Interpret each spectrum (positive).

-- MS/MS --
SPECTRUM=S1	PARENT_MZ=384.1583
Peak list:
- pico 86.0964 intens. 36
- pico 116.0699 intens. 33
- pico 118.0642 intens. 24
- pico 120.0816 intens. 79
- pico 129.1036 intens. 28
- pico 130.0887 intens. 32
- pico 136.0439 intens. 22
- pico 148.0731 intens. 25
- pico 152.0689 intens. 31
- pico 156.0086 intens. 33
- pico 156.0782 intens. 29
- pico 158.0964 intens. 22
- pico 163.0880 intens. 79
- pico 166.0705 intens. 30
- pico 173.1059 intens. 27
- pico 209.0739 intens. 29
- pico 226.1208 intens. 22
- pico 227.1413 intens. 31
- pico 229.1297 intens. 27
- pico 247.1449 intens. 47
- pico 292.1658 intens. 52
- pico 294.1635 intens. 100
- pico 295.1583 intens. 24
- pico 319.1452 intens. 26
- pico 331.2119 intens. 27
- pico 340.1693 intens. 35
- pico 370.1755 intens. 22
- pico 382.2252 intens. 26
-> Losses from the precursor: CO2 to 340.1693. Small ions: 158.0964 C11H12N+, 129.1036 C6H13N2O+, 120.0816 C8H10N+, 116.0699 C5H10NO2+, 86.0964 C5H12N+. Often a marker: 120.0816 (phenylalanine immonium), 86.0964 (leucine or isoleucine immonium); isomers are possible. Formula candidates: C17H26N3O5S+, score 0.13. Observed at 3.1 min.

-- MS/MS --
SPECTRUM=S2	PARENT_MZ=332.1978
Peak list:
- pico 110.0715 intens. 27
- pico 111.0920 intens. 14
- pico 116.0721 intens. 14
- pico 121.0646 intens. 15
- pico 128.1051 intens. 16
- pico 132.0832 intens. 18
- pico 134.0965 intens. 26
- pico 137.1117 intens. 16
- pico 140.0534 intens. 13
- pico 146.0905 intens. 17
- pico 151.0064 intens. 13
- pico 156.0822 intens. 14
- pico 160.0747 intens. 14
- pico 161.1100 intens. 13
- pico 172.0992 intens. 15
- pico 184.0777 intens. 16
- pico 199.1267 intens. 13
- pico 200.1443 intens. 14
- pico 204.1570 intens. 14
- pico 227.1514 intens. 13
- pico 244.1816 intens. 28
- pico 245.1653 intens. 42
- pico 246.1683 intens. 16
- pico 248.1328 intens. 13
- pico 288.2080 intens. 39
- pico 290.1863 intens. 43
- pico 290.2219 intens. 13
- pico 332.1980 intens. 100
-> Losses from the precursor: CO2 to 288.2080. Small ions: 156.0822 C11H10N+, 134.0965 C9H12N+, 111.0920 C6H11N2+. Formula candidates: C18H26N3O3+, score 0.23. Observed at 3.1 min.

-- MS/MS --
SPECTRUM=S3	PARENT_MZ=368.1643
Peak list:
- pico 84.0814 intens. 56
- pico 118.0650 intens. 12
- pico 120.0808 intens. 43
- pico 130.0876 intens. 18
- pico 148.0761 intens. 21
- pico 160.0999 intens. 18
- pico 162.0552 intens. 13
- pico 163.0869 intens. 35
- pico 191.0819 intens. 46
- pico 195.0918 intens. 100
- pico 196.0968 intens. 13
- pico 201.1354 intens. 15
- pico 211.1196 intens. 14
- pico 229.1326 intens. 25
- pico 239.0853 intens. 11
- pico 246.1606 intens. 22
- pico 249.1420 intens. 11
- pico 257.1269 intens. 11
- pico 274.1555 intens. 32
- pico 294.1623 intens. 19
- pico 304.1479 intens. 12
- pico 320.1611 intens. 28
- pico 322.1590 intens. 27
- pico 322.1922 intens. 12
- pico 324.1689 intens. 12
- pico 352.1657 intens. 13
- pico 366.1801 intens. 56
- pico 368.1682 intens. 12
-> Losses from the precursor: CH2O2 to 322.1590, CH4S to 320.1611, CH2O2 + H2O to 304.1479. Small ions: 130.0876 C6H12NO2+, 120.0808 C8H10N+, 118.0650 C8H8N+, 84.0814 C5H10N+. Often a marker: 120.0808 (phenylalanine immonium), 84.0814 (lysine or pipecolate immonium); isomers are possible. Observed at 3.1 min.

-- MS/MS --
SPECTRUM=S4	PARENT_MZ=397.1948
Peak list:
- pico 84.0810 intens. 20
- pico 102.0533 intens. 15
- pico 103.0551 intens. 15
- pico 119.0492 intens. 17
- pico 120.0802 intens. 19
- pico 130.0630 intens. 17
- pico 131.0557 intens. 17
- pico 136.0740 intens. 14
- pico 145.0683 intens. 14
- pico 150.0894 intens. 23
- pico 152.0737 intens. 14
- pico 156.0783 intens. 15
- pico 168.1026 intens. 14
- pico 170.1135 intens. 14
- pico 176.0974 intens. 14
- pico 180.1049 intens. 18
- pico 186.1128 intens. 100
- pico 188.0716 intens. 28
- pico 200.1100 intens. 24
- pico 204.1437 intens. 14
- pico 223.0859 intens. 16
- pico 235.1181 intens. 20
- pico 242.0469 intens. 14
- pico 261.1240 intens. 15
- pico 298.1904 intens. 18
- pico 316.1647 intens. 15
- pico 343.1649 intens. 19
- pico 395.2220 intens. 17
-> Losses from the precursor: 3 H2O to 343.1649. Small ions: 103.0551 C8H7+, 84.0810 C5H10N+. Often a marker: 84.0810 (lysine or pipecolate immonium); isomers are possible. Observed at 3.2 min.

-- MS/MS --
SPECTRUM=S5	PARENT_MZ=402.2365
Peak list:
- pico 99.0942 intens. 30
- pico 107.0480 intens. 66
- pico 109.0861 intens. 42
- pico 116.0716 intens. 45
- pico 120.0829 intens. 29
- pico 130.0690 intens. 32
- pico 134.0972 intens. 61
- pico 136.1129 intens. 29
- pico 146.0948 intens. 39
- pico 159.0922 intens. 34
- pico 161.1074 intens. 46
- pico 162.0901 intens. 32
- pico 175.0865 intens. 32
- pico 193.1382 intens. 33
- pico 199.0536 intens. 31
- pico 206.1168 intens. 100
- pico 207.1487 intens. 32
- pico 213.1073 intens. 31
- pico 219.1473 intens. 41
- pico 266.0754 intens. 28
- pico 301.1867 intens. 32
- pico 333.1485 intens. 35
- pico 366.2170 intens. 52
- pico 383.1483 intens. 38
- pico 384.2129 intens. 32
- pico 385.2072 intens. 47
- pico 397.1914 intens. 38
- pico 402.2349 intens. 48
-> Losses from the precursor: 2 H2O to 366.2170. Small ions: 161.1074 C10H13N2+, 159.0922 C10H11N2+, 136.1129 C9H14N+, 134.0972 C9H12N+, 116.0716 C5H10NO2+. Often a marker: 159.0922 (tryptophan immonium); isomers are possible. Observed at 3.2 min.

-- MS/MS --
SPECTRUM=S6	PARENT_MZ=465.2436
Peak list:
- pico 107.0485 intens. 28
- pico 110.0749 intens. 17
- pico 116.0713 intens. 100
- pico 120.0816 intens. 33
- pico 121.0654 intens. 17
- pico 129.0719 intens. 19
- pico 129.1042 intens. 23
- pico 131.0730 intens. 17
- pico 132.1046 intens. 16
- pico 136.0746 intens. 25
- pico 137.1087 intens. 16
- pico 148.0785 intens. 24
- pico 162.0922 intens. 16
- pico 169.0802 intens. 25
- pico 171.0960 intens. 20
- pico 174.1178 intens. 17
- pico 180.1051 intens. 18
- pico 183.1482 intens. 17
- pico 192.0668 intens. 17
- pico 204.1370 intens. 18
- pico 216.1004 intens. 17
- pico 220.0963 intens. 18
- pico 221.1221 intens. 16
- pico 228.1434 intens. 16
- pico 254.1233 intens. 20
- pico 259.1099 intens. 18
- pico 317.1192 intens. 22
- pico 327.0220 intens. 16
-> Small ions: 137.1087 C8H13N2+, 120.0816 C8H10N+, 116.0713 C5H10NO2+. Often a marker: 120.0816 (phenylalanine immonium); isomers are possible. Observed at 3.3 min.

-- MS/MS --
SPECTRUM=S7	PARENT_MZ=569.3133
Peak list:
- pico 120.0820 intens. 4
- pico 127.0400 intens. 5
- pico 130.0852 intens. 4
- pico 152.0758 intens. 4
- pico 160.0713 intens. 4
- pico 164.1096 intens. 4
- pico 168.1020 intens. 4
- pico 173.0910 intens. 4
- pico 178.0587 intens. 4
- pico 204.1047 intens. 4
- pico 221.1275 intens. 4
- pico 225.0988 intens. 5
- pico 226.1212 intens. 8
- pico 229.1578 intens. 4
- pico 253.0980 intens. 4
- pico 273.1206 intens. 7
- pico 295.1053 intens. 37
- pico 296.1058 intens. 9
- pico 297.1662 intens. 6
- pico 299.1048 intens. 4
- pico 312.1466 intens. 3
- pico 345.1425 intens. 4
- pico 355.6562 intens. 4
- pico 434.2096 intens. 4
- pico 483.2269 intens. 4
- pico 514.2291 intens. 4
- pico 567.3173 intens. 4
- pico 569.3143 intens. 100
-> Small ions: 127.0400 C6H7O3+, 120.0820 C8H10N+. Observed at 3.4 min.

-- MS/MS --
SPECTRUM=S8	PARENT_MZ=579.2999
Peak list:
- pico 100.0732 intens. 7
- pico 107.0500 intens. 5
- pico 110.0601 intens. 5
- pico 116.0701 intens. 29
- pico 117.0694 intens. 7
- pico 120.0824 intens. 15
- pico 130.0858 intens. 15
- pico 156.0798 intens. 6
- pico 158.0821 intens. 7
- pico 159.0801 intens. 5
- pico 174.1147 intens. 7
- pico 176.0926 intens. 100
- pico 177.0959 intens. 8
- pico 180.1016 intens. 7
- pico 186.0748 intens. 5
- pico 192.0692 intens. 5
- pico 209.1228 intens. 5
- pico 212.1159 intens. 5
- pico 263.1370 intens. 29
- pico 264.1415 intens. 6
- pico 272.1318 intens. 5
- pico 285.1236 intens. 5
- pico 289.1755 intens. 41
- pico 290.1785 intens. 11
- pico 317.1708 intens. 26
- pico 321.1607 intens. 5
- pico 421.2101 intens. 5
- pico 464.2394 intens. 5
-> Small ions: 158.0821 C7H12NO3+, 116.0701 C5H10NO2+. Observed at 3.5 min.

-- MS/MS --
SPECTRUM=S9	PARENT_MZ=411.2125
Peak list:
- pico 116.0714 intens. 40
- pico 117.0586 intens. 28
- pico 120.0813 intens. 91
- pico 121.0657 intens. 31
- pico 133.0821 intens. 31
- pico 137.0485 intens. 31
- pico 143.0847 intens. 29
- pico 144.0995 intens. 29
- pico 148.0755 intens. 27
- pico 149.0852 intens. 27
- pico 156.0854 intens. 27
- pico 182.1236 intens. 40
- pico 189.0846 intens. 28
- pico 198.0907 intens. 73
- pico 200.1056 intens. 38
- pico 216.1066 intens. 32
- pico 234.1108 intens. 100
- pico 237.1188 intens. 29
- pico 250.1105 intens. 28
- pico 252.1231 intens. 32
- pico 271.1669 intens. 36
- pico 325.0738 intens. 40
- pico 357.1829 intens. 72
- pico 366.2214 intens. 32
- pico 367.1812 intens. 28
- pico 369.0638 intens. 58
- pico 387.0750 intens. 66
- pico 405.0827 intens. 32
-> Losses from the precursor: 3 H2O to 357.1829. Small ions: 121.0657 C8H9O+, 120.0813 C8H10N+, 116.0714 C5H10NO2+. Often a marker: 120.0813 (phenylalanine immonium); isomers are possible. Observed at 3.7 min.

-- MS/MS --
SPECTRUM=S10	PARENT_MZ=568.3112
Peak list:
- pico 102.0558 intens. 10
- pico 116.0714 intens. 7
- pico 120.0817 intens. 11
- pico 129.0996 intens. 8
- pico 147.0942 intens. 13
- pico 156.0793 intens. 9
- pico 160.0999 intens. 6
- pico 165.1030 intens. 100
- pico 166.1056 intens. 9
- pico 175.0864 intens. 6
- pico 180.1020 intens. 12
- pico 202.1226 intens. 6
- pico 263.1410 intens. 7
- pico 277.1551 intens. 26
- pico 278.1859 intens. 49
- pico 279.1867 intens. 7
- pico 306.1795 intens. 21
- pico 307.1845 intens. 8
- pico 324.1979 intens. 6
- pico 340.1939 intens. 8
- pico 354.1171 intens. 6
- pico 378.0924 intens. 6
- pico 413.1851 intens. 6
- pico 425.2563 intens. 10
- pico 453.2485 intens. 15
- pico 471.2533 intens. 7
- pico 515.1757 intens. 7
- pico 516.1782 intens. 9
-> Small ions: 120.0817 C8H10N+, 116.0714 C5H10NO2+, 102.0558 C4H8NO2+. Observed at 3.8 min.

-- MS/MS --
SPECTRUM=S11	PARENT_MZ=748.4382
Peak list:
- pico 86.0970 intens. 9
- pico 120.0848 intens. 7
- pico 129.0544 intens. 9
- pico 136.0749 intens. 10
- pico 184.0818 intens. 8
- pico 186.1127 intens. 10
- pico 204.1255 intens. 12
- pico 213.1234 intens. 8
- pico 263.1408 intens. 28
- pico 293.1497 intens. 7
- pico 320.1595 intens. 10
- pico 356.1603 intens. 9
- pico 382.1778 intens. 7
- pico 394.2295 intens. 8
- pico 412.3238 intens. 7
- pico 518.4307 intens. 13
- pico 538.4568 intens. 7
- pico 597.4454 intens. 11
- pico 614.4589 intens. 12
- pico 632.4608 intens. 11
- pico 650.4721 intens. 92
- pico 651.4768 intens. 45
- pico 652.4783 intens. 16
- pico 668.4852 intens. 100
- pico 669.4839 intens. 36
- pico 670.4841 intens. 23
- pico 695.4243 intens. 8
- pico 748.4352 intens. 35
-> Losses from the precursor: SO3 to 668.4852. Small ions: 86.0970 C5H12N+. Observed at 4.0 min.

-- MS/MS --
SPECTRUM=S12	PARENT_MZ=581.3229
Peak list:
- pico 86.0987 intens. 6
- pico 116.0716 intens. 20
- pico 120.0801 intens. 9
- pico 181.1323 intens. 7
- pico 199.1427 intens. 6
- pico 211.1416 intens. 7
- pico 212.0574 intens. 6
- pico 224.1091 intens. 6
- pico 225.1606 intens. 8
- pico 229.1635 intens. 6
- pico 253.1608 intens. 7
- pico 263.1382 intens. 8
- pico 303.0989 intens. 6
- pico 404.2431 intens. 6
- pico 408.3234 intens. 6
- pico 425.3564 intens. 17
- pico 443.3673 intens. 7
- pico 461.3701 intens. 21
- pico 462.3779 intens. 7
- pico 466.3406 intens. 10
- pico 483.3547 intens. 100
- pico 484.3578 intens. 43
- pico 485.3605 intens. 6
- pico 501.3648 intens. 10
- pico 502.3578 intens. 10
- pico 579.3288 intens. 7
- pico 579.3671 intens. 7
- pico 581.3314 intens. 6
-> Ion formula C28H50N2NaO7S+; adduct and structure open. This ion alone may not settle the call. Observed at 4.2 min.

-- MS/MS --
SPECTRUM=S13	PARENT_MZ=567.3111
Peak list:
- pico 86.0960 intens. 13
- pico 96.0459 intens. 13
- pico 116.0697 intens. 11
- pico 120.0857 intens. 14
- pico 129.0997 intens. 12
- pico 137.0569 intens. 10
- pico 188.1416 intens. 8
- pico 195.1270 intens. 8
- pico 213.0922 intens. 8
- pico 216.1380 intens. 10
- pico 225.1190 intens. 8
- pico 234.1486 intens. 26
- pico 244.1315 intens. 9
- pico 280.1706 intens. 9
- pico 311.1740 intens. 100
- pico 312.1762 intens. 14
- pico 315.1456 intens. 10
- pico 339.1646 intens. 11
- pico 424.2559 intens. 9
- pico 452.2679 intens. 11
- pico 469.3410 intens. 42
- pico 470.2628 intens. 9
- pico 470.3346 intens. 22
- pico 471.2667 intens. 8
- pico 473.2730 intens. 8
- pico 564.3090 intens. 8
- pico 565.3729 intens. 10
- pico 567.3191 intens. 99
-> Small ions: 86.0960 C5H12N+. Observed at 4.2 min.

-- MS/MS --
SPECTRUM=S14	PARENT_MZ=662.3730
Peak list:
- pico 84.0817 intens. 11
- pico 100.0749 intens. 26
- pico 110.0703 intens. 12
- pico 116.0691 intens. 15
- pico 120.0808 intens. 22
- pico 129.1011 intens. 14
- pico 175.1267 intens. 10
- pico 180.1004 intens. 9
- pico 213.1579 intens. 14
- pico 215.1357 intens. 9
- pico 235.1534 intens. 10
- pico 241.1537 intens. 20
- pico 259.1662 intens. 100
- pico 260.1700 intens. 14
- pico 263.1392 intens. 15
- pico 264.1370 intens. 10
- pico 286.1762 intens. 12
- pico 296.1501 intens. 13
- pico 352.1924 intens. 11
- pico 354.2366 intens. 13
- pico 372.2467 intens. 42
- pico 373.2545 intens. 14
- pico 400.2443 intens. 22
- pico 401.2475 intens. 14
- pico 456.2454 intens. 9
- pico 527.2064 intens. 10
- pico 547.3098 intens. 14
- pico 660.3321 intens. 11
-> Small ions: 120.0808 C8H10N+, 84.0817 C5H10N+. Often a marker: 120.0808 (phenylalanine immonium); isomers are possible. Observed at 4.3 min.

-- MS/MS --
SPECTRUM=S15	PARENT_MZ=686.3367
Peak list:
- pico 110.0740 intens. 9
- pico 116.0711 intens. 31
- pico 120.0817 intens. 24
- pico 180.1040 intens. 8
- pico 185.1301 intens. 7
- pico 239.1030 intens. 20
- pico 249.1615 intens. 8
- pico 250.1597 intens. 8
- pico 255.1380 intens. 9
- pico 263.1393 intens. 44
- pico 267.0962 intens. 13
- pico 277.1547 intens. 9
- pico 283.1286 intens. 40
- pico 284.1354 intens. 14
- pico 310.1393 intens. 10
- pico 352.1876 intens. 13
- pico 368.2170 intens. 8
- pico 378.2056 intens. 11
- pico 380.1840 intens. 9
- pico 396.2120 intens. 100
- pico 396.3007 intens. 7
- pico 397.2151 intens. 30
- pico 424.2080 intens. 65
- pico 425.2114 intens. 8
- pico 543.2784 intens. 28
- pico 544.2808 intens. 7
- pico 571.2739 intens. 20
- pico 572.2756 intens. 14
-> Small ions: 120.0817 C8H10N+, 116.0711 C5H10NO2+. Often a marker: 120.0817 (phenylalanine immonium); isomers are possible. Observed at 4.4 min.

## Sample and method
Organism: Mus musculus
Acquired on: maXis
Sample: method: C18 reverse phase, positive ESI LC-MS/MS; material: feces; treatment stage: Treatment; treatment: HMO in drinking water; time: day of treatment: d5
